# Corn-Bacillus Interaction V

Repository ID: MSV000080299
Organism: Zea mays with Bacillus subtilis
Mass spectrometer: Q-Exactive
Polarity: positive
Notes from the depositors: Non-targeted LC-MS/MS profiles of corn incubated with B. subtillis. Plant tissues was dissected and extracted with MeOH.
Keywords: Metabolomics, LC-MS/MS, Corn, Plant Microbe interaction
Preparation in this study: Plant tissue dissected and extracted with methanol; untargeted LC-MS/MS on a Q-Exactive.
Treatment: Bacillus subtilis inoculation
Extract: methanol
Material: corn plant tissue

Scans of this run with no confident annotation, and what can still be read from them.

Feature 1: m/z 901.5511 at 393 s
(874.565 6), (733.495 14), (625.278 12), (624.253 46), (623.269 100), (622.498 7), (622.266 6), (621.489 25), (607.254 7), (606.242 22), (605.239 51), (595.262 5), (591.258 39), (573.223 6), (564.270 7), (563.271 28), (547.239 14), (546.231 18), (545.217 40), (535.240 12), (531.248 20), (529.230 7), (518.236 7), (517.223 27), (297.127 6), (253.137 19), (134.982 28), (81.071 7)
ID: Best ion formula, uncertain: C55H73N4O7+. This scan alone may not settle the call.

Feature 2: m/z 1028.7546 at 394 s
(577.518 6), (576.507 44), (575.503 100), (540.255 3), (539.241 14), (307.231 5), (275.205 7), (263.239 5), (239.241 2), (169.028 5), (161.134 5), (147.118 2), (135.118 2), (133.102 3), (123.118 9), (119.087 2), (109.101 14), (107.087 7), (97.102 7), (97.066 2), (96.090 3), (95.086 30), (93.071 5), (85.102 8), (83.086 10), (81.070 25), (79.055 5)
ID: By mass alone: 109.101 C8H13+, 95.086 C7H11+, 85.102 C6H13+, 81.070 C6H9+.

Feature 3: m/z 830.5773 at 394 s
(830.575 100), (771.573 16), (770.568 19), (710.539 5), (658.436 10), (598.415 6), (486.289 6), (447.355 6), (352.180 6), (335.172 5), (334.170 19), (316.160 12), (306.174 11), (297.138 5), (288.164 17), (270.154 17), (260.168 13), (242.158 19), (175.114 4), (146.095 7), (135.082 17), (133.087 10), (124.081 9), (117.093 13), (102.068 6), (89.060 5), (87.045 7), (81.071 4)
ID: By mass alone: 89.060 C4H9O2+, 87.045 C4H7O2+, 81.071 C6H9+.

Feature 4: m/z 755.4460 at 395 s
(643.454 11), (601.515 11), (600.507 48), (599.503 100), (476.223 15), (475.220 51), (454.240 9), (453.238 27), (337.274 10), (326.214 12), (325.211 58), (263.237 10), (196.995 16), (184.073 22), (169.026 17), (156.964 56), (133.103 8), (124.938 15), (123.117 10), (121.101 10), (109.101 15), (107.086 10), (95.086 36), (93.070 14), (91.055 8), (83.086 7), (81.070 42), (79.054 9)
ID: By mass alone: 123.117 C9H15+, 121.101 C9H13+, 109.101 C8H13+, 107.086 C8H11+, 95.086 C7H11+, 93.070 C7H9+, 91.055 C7H7+, 83.086 C6H11+, 81.070 C6H9+, 79.054 C6H7+.

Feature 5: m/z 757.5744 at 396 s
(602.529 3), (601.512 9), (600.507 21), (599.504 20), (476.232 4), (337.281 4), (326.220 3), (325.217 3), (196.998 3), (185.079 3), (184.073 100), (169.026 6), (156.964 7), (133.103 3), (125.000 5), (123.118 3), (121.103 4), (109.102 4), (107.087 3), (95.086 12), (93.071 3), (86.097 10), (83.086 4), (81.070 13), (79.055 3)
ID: By mass alone: 95.086 C7H11+, 86.097 C5H12N+, 81.070 C6H9+.

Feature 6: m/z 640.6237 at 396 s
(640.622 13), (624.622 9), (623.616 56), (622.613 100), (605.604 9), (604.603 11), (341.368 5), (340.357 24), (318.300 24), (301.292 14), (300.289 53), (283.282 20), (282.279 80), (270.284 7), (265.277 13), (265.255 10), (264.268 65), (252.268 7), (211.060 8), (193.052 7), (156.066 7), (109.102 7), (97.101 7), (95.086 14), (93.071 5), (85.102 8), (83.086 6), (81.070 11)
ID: Likely the lipid Cer 40:0;O3 (C40H81NO4, [M+H]+).
Assigned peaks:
640.622: C40H82NO4+ precursor
622.613: C40H80NO3+ loss of H2O
604.603: C40H78NO2+ loss of 2 H2O
340.357: C22H46NO+
318.300: C18H40NO3+
300.289: C18H38NO2+
282.279: C18H36NO+
264.268: C18H34N+
252.268: C17H34N+
97.101: C7H13+
95.086: C7H11+
93.071: C7H9+
85.102: C6H13+
83.086: C6H11+
81.070: C6H9+

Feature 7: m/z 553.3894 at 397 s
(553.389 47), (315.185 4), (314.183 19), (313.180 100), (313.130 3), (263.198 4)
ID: Ion C30H58NaO5S+, likely [M+Na]+ of C30H58O5S; structure open.
Chance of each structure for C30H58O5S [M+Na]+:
Didodecyl 3,3'-sulphinylbispropionate, CCCCCCCCCCCCOC(=O)CC[S+]([O-])CCC(=O)OCCCCCCCCCCCC, p=37%
other, p=63%
Assigned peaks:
553.389: C30H58NaO5S+ precursor
313.180: C15H30NaO3S+
263.198: C15H28NaO2+

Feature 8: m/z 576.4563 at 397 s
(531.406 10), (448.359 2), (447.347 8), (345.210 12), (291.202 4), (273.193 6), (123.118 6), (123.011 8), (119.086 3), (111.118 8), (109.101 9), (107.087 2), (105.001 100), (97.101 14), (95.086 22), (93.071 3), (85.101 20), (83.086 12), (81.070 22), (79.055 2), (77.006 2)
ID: By mass alone: 109.101 C8H13+, 97.101 C7H13+, 95.086 C7H11+, 85.101 C6H13+, 83.086 C6H11+, 81.070 C6H9+.

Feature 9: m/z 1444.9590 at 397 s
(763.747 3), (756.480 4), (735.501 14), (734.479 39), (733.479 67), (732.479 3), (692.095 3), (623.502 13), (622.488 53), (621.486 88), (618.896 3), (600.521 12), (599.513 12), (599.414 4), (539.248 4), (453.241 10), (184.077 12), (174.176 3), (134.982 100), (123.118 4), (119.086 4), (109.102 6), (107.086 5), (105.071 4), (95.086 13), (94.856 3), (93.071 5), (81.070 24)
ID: By mass alone: 109.102 C8H13+, 95.086 C7H11+, 81.070 C6H9+.

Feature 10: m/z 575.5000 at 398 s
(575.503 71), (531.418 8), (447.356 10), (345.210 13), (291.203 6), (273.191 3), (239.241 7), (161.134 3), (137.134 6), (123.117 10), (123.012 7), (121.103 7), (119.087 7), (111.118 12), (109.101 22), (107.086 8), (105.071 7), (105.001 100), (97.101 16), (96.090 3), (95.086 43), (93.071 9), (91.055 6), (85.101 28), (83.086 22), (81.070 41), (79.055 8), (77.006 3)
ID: By mass alone: 123.117 C9H15+, 109.101 C8H13+, 107.086 C8H11+, 97.101 C7H13+, 95.086 C7H11+, 93.071 C7H9+, 85.101 C6H13+, 83.086 C6H11+, 81.070 C6H9+, 79.055 C6H7+.

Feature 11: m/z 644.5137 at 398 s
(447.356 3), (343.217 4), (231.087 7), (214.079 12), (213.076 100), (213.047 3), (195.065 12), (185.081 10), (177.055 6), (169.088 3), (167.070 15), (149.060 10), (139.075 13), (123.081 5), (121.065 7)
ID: Ion C36H70NO8+, likely [M+NH4]+ of C36H66O8; structure open.
Assigned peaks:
231.087: C10H15O6+
213.076: C10H13O5+
195.065: C10H11O4+
185.081: C9H13O4+
177.055: C10H9O3+
167.070: C9H11O3+
149.060: C9H9O2+
139.075: C8H11O2+
123.081: C8H11O+
121.065: C8H9O+

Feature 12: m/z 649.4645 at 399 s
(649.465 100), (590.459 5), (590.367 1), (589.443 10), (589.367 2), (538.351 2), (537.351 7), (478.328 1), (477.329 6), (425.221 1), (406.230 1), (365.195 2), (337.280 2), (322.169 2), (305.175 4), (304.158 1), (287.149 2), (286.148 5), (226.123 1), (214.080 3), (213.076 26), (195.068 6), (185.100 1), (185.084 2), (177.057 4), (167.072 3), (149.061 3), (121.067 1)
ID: Ion C36H66NaO8+, likely [M+Na]+ of C36H66O8; structure open. Class: Carboxylic acids and derivatives. This scan alone may not settle the call.
Assigned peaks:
649.465: C36H66NaO8+ precursor
589.443: C34H62NaO6+ loss of C2H4O2
365.195: C18H30NaO6+
305.175: C18H25O4+
213.076: C10H13O5+
149.061: C9H9O2+

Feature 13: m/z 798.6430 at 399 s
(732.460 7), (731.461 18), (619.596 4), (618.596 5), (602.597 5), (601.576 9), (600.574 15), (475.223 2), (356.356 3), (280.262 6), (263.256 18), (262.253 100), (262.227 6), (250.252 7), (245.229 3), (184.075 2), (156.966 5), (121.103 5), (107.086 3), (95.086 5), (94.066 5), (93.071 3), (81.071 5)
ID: A weak lead: HexCer 40:2;O3, C46H87NO9, [M+H]+. This scan alone may not settle the call.
Assigned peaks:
618.596: C44H76N+
601.576: C37H77O5+
600.574: C40H74NO2+
280.262: C18H34NO+
262.253: C18H32N+
250.252: C17H32N+
95.086: C7H11+
94.066: C6H8N+
81.071: C6H9+

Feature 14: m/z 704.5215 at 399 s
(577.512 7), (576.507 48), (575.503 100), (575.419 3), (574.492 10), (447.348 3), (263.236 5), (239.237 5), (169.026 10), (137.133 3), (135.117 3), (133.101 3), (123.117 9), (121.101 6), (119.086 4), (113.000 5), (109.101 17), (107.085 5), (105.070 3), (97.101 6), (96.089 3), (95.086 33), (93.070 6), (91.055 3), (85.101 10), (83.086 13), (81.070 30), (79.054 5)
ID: Ion C38H75NO8P+, likely [M+NH4]+ of C38H71O8P; structure open. Class: Glycerophospholipids.
Chance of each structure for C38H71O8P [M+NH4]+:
CCCCCC=CCC=CCCCCCCCC(=O)OC(COC(=O)CCCCCCCCCCCCCCC)COP(=O)(O)OC, p=30%
CCCCCC=CCC=CCCCCCCCC(=O)OCC(COP(=O)(O)OC)OC(=O)CCCCCCCCCCCCCCC (in silico), p=4%
other, p=66%
Assigned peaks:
575.503: C37H67O4+
263.236: C18H31O+
239.237: C16H31O+
169.026: C4H10O5P+
123.117: C9H15+
121.101: C9H13+
113.000: CH6O4P+
109.101: C8H13+
107.085: C8H11+
97.101: C7H13+
95.086: C7H11+
93.070: C7H9+
85.101: C6H13+
83.086: C6H11+
81.070: C6H9+
79.054: C6H7+

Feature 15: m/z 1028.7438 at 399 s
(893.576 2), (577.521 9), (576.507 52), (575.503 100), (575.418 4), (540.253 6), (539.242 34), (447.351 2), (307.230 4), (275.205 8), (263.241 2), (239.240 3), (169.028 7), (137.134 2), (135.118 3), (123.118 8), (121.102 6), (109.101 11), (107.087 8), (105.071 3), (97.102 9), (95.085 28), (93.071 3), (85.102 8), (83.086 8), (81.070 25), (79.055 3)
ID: By mass alone: 109.101 C8H13+, 95.085 C7H11+, 81.070 C6H9+.

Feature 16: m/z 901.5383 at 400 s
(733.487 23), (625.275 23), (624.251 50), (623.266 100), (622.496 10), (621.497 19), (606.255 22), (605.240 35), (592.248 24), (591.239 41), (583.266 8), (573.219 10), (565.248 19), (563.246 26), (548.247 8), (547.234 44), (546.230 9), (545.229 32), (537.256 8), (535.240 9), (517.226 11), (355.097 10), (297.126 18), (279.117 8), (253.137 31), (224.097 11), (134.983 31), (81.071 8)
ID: By mass alone: 81.071 C6H9+.

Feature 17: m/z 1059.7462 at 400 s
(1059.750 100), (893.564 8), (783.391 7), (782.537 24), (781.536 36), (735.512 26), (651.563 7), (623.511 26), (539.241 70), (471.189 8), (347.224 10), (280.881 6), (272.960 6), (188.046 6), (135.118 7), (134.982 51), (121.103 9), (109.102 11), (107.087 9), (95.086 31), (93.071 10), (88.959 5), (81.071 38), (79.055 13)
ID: By mass alone: 109.102 C8H13+, 93.071 C7H9+, 81.071 C6H9+, 79.055 C6H7+.

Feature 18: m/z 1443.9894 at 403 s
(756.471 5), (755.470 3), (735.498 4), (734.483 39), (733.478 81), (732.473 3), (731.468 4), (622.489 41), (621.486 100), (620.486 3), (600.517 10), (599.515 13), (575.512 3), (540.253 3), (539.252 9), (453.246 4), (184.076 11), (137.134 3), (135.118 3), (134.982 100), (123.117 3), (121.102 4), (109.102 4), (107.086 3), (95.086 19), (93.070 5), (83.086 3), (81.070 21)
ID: By mass alone: 95.086 C7H11+, 81.070 C6H9+.

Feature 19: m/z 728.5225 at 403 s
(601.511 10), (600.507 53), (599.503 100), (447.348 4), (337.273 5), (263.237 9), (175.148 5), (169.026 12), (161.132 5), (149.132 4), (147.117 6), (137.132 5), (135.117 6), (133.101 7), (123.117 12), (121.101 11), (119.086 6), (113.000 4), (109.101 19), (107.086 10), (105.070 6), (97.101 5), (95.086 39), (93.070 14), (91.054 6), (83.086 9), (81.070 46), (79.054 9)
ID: [M+NH4]+ of C40H71O8P; probably CCCCCC=CCC=CCCCCCCCC(=O)OCC(COP(=O)(O)OC)OC(=O)CCCCCCCC=CCC=CCCCCC or a near isomer.
Chance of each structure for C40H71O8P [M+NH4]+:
CCCCCC=CCC=CCCCCCCCC(=O)OCC(COP(=O)(O)OC)OC(=O)CCCCCCCC=CCC=CCCCCC, p=72%
CCC=CCC=CCC=CCCCCCCCCCC(=O)OC(COC(=O)CCCCCCCC=CCCCCCC)COP(=O)(O)OC, p=3%
other, p=25%
Assigned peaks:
599.503: C39H67O4+
447.348: C28H47O4+
337.273: C21H37O3+
263.237: C18H31O+
175.148: C13H19+
169.026: C4H10O5P+
161.132: C12H17+
149.132: C11H17+
147.117: C11H15+
137.132: C10H17+
135.117: C10H15+
133.101: C10H13+
123.117: C9H15+
121.101: C9H13+
119.086: C9H11+
113.000: CH6O4P+
109.101: C8H13+
107.086: C8H11+
105.070: C8H9+
97.101: C7H13+
95.086: C7H11+
93.070: C7H9+
91.054: C7H7+
83.086: C6H11+
81.070: C6H9+
79.054: C6H7+
